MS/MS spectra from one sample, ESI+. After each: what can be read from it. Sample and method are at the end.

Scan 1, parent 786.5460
786.548 100.0 C44H78NNaO7P+ precursor
447.296 3.8
117.092 3.3 C6H13O2+
505.340 3.1
563.381 3.1
389.252 3.1
621.424 2.8
679.467 2.7
186.124 2.6 C11H17NNa+
175.134 2.4 C9H19O3+
737.509 2.3
233.176 1.5 C12H25O4+
157.122 1.3 C9H17O2+
157.104 1.2
622.425 1.1
313.200 1.0
564.382 1.0
429.286 1.0
244.165 1.0 C14H23NNaO+
331.209 0.9
561.365 0.9
506.339 0.8
215.146 0.8
99.081 0.8 C6H11O+
503.320 0.8 C26H48O7P+
448.300 0.7
445.281 0.7
115.076 0.7 C6H11O2+
Call: Best ion formula, uncertain: C44H78NNaO7P+. This ion alone may not settle the call. Confidence 0.76. RT 9.6 min.

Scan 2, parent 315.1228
149.060 100.0 C9H9O2+
105.034 36.5 C7H5O+
150.065 11.0
313.329 2.3
Call: Likely Diethylene glycol dibenzoate, O=C(OCCOCCOC(=O)c1ccccc1)c1ccccc1 or a close isomer (C18H18O5, [M+H]+). Confidence 0.89. RT 9.7 min.
Possible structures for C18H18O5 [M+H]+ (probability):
  Diethylene glycol dibenzoate, O=C(OCCOCCOC(=O)c1ccccc1)c1ccccc1: 45%
  not listed: 55%

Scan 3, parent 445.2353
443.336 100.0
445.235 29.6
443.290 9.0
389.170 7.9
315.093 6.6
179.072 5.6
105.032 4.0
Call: Best ion formula, uncertain: C20H39NaO7P+. Some main peaks are unassigned, so the spectrum may be mixed. RT 10.3 min.

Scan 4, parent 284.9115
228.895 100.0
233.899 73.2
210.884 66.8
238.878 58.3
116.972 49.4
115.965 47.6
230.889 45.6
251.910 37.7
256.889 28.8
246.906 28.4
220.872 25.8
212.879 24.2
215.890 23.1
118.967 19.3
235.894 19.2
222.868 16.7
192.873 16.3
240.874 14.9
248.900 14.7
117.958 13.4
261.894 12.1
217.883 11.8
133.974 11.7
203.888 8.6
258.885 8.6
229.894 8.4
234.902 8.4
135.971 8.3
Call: Likely inorganic or metal-containing ion. Confidence 0.80. RT 10.4 min.

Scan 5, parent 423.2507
180.989 100.0 C4H6O6P+
152.995 47.0 C3H6O5P+
162.980 30.9 C4H4O5P+
199.003 11.5
134.985 8.1 C3H4O4P+
117.980 6.6
301.145 6.1 C11H26O7P+
421.261 5.4
153.994 5.1
Call: [M+H]+ of C20H39O7P; best candidate, uncertain: dibutyl 2-dibutoxyphosphorylbutanedioate, CCCCOC(=O)CC(C(=O)OCCCC)P(=O)(OCCCC)OCCCC. This scan alone may not settle the call. Confidence 0.56. RT 10.7 min.
Possible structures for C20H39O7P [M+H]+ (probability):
  dibutyl 2-dibutoxyphosphorylbutanedioate, CCCCOC(=O)CC(C(=O)OCCCC)P(=O)(OCCCC)OCCCC: 56%
  not listed: 44%

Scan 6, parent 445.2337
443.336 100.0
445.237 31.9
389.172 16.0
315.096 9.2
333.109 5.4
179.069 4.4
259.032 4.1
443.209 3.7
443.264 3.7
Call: Best ion formula, uncertain: C20H39NaO7P+. This scan alone may not settle the call. Some main peaks are unassigned, so the spectrum may be mixed. RT 10.9 min.

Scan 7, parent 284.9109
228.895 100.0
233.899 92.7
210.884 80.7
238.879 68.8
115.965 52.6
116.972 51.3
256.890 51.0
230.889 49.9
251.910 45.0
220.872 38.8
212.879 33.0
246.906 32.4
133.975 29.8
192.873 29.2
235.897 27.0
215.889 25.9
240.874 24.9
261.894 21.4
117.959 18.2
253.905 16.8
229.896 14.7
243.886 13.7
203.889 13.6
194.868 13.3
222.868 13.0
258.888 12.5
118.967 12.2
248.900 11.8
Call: Likely inorganic or metal-containing ion. Confidence 0.80. RT 10.9 min.

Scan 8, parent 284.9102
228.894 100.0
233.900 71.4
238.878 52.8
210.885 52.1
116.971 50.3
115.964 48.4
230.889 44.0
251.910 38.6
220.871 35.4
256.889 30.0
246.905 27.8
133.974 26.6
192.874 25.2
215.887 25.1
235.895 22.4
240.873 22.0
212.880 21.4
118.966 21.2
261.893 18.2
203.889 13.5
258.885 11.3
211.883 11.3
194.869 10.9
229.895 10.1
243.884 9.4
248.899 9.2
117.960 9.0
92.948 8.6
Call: Likely inorganic or metal-containing ion. Confidence 0.80. RT 11.4 min.

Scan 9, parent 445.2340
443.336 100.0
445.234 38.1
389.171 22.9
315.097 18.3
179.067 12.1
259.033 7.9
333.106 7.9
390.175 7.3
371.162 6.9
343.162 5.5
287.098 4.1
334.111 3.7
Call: Best ion formula, uncertain: C20H39NaO7P+. RT 11.6 min.

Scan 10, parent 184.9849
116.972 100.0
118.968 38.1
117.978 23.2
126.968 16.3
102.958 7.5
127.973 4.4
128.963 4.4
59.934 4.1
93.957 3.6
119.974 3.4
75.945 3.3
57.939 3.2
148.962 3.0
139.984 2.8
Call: Likely inorganic or metal-containing ion. Confidence 0.80. RT 11.7 min.

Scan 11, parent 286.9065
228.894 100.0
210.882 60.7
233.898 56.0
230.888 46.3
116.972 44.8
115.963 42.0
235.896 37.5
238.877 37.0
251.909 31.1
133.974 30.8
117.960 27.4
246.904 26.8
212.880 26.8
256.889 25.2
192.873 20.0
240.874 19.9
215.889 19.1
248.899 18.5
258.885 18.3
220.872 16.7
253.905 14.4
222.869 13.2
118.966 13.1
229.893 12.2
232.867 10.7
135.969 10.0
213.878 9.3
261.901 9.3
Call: Likely inorganic or metal-containing ion. Confidence 0.80. RT 11.9 min.

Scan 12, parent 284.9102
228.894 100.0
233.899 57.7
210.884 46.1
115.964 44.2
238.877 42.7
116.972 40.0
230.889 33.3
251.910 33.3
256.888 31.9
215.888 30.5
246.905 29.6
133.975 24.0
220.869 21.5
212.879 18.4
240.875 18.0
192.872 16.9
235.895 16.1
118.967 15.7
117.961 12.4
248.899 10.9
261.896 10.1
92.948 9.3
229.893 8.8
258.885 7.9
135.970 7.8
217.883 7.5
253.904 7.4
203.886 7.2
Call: Likely inorganic or metal-containing ion. Confidence 0.80. RT 11.9 min.

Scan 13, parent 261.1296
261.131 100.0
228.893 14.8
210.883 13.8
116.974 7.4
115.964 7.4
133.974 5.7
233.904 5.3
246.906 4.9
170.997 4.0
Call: Likely inorganic or metal-containing ion. Confidence 0.80. RT 12.1 min.

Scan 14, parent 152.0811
110.070 100.0 C5H8N3+ loss of C2H2O
109.075 67.8 C6H9N2+ loss of HNCO
135.091 60.4
122.082 53.3
136.101 33.8
125.107 31.6
93.047 28.4 C5H5N2+ loss of C2H5NO
124.087 27.3 C6H10N3+ loss of CO
123.091 24.1
83.061 20.6 C4H7N2+ loss of C3H3NO
111.068 16.4
96.081 16.1 C6H10N+ loss of CN2O
108.055 14.5 C5H6N3+ loss of C2H4O
150.070 13.9
152.083 13.9 C7H10N3O+ precursor
111.090 12.8
106.066 12.6
150.096 12.4
Call: Ion C7H10N3O+, likely [M+H]+ of C7H9N3O; structure open. Confidence 0.89. RT 12.1 min.
Possible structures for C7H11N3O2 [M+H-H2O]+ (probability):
  1-Methyl-L-histidine, Cn1cnc(CC(N)C(=O)O)c1: 17%
  not listed: 83%

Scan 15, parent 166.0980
148.086 100.0 C8H10N3+ loss of H2O
124.087 93.6 C6H10N3+ loss of C2H2O
83.062 74.5 C4H7N2+ loss of C4H5NO
123.091 31.9 C7H11N2+ loss of HNCO
164.118 24.0
123.078 24.0
107.062 23.3 C6H7N2+ loss of C2H5NO
125.082 21.0
166.099 19.4 C8H12N3O+ precursor
147.090 18.4
109.075 16.5 C6H9N2+ loss of C2H3NO
149.087 14.5
122.083 14.4
106.065 9.3 C7H8N+ loss of CH4N2O
136.088 7.2 C7H10N3+ loss of CH2O
95.061 6.8 C5H7N2+ loss of C3H5NO
135.092 6.1
121.078 5.6
132.064 5.4
164.080 5.4
84.063 5.2
146.078 5.2
96.084 5.1
81.073 5.0
137.107 5.0
79.057 4.9
Call: Best ion formula, uncertain: C8H12N3O+. This scan alone may not settle the call. Confidence 0.72. RT 12.2 min.

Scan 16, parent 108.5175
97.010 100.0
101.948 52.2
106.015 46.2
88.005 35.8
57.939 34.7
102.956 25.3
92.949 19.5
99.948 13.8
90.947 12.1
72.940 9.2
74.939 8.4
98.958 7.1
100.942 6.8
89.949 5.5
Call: Likely inorganic or metal-containing ion. This scan alone may not settle the call. Confidence 0.70. RT 12.2 min.

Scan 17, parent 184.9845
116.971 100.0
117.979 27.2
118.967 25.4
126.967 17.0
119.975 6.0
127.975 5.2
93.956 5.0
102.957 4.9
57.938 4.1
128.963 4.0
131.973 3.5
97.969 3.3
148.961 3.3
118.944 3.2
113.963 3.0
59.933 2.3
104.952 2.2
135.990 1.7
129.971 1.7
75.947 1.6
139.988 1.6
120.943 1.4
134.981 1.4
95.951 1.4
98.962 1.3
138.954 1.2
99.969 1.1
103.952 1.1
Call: Likely inorganic or metal-containing ion. Confidence 0.80. RT 12.2 min.

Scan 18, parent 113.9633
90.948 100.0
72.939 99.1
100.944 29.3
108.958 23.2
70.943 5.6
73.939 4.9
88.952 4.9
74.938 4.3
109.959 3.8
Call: Likely inorganic or metal-containing ion. Confidence 0.80. RT 12.3 min.

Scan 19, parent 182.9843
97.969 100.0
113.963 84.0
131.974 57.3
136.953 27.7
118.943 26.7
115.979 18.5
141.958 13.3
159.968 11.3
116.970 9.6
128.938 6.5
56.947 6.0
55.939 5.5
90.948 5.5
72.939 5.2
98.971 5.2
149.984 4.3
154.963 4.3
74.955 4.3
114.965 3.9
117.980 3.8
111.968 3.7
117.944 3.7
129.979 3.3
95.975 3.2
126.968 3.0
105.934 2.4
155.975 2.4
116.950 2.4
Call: Likely inorganic or metal-containing ion. Confidence 0.80. RT 12.4 min.

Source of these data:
Source: Homo sapiens
Instrument: maXis
Preparation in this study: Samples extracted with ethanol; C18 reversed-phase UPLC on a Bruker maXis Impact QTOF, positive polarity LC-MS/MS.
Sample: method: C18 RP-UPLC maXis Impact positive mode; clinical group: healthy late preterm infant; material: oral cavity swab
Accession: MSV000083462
